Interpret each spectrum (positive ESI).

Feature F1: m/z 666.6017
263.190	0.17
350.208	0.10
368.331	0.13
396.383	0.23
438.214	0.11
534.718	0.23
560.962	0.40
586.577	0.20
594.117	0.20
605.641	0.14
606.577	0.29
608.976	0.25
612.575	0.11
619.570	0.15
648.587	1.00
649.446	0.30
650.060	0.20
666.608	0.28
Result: Ion formula probably C41H80NO5+. tR 104.9 min. Collision energy 35.

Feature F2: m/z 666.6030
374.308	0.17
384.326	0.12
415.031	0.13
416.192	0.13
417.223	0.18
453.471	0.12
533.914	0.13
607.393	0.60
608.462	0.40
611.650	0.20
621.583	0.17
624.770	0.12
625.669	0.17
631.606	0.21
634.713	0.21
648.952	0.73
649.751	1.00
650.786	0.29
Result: Ion formula probably C41H80NO5+. A better scan would help confirm this. Much of the strong signal is not assigned to this ion. tR 101.4 min. Collision energy 35.

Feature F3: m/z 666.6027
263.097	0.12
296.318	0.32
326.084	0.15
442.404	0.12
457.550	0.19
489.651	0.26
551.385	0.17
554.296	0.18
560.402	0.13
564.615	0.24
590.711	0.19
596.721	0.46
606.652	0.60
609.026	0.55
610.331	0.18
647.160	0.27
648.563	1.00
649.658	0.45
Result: Ion formula probably C41H80NO5+. A better scan would help confirm this. Much of the strong signal is not assigned to this ion. tR 101.0 min. Collision energy 35.

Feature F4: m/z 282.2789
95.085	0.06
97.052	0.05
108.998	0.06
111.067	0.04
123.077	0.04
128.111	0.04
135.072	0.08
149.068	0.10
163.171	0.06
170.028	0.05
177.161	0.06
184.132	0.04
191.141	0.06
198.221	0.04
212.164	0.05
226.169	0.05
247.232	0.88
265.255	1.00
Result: Ion formula probably C18H36NO+. tR 104.8 min. Collision energy 35.

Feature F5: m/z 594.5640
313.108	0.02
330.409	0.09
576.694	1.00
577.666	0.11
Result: Reads as inorganic or metal-containing ion. A better scan would help confirm this. Estimated probability 0.78. tR 104.8 min. Collision energy 35.

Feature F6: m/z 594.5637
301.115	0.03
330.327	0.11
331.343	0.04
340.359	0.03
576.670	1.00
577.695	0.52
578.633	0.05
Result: Reads as inorganic or metal-containing ion. A better scan would help confirm this. Estimated probability 0.78. tR 104.9 min. Collision energy 35.

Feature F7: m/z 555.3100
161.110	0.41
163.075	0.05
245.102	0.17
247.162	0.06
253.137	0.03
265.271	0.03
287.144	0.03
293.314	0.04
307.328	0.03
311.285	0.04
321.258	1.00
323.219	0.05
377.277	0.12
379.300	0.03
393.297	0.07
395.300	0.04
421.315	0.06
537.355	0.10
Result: Tentative formulas, best first: C28H47N2O7S+ 0.17. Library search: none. tR 102.8 min. Collision energy 35.

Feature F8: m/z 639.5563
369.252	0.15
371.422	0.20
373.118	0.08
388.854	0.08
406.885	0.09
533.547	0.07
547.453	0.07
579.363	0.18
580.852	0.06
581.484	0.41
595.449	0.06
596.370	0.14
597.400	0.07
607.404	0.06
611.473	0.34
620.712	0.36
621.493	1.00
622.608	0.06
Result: Ion formula probably C39H75O6+. A better scan would help confirm this. Much of the strong signal is not assigned to this ion. tR 101.6 min. Collision energy 35.

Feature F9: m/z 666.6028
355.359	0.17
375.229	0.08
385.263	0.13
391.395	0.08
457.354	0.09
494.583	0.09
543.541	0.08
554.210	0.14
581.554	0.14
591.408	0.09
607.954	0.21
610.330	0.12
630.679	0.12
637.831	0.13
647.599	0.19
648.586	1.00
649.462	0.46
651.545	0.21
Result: Ion formula probably C41H80NO5+. Much of the strong signal is not assigned to this ion. tR 101.1 min. Collision energy 35.

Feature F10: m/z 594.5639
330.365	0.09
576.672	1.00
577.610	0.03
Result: Reads as inorganic or metal-containing ion. A better scan would help confirm this. Estimated probability 0.78. tR 104.8 min. Collision energy 35.

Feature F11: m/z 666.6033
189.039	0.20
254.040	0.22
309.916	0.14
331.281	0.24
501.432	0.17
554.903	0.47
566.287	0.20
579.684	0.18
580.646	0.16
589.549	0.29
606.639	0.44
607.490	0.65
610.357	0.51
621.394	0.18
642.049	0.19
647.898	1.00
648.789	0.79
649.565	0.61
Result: Ion formula probably C41H80NO5+. A better scan would help confirm this. Much of the strong signal is not assigned to this ion. tR 101.7 min. Collision energy 35.

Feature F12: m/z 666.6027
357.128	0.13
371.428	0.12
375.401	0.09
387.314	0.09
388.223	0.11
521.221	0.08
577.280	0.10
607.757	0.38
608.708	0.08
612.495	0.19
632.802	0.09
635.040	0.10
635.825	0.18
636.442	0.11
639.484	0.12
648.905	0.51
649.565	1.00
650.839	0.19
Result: Ion formula probably C41H80NO5+. Much of the strong signal is not assigned to this ion. tR 102.9 min. Collision energy 35.

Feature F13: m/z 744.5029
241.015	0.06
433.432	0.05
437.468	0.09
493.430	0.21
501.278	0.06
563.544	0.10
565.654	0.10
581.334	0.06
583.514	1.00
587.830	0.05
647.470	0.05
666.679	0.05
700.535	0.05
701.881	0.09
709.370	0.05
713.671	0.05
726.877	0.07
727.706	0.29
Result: Tentative formulas, best first: C43H70NO9+ 0.16. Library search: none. tR 101.8 min. Collision energy 35.

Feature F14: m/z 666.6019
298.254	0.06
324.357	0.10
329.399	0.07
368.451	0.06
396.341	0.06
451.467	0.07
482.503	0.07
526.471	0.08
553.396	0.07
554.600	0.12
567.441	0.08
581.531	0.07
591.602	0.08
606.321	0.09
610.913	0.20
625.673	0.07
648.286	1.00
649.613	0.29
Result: Ion formula probably C41H80NO5+. A better scan would help confirm this. Much of the strong signal is not assigned to this ion. tR 101.6 min. Collision energy 35.

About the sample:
Listed for the study as a whole: Petroselinum crispum, blank sample
Acquired on: LTQ-FT (Thermo Fisher Scientific)
Run details: cultivar: Paramount; treatment: cultivation shelf grown; organism: Petroselinum crispum; tissue: shoot
Project: LC-MS analysis of parsley
